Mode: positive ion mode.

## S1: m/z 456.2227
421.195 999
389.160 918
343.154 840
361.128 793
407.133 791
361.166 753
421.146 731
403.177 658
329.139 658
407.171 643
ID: Ion formula C22H34NO9+; adduct and structure open. RT 6.6 min.

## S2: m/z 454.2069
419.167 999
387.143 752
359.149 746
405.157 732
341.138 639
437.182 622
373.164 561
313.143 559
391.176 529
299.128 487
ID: Ion formula C22H32NO9+; adduct and structure open. Estimated probability 1.00. RT 6.6 min.
Assigned peaks: 341.138: C20H21O5+; 391.176: C21H27O7+ (CH5NO2 lost); 405.157: C21H25O8+ (CH7NO lost); 437.182: C22H29O9+ (NH3 lost)

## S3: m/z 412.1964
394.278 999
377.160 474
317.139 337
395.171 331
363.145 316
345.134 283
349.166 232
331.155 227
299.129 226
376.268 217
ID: C20H30NO8+; most likely C20H26O8 as [M+NH4]+. No structure assigned. Estimated probability 0.98. RT 6.6 min.
Assigned peaks: 299.129: C18H19O4+; 317.139: C18H21O5+ (C2H9NO3 lost); 331.155: C19H23O5+ (CH7NO3 lost); 345.134: C19H21O6+ (CH9NO2 lost); 349.166: C19H25O6+ (CH5NO2 lost); 363.145: C19H23O7+ (CH7NO lost); 377.160: C20H25O7+ (H2O + NH3 lost); 395.171: C20H27O8+ (NH3 lost)

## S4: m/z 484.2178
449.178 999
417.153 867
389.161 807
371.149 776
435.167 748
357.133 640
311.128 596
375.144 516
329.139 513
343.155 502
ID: C23H34NO10+; most likely C23H30O10 as [M+NH4]+. No structure assigned. RT 6.6 min.

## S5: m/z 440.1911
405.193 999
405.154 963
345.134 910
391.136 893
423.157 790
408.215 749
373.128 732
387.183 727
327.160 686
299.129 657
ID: C21H30NO9+; most likely C21H26O9 as [M+NH4]+. No structure assigned. Estimated probability 0.94. RT 6.6 min.
Assigned peaks: 299.129: C18H19O4+; 327.160: C20H23O4+; 345.134: C19H21O6+ (C2H9NO3 lost)

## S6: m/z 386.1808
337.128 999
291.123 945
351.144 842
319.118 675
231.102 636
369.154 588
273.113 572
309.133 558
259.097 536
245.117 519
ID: C18H28NO8+; most likely C18H24O8 as [M+NH4]+. No structure assigned. RT 6.7 min.

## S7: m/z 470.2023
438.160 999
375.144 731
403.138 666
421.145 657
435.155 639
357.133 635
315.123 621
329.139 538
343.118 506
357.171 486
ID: Ion formula C22H32NO10+; adduct and structure open. Estimated probability 1.00. RT 6.7 min.
Assigned peaks: 329.139: C19H21O5+; 343.118: C19H19O6+; 357.171: C21H25O5+; 375.144: C20H23O7+ (C2H9NO3 lost)

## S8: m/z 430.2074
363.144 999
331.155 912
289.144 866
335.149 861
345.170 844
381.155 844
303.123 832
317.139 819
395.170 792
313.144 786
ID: C20H32NO9+; most likely C20H28O9 as [M+NH4]+. No structure assigned. Estimated probability 0.97. RT 6.7 min.
Assigned peaks: 289.144: C17H21O4+; 303.123: C17H19O5+; 313.144: C19H21O4+; 317.139: C18H21O5+; 331.155: C19H23O5+ (CH9NO4 lost); 335.149: C18H23O6+ (C2H9NO3 lost); 381.155: C19H25O8+ (CH7NO lost)

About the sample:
Source given for the study: environmental samples
Mass spectrometer: Q Exactive
Sample metadata: setting: California Current Ecosystem, open ocean; extract: solid-phase extraction, PPL cartridge; material: seawater dissolved organic matter
Title: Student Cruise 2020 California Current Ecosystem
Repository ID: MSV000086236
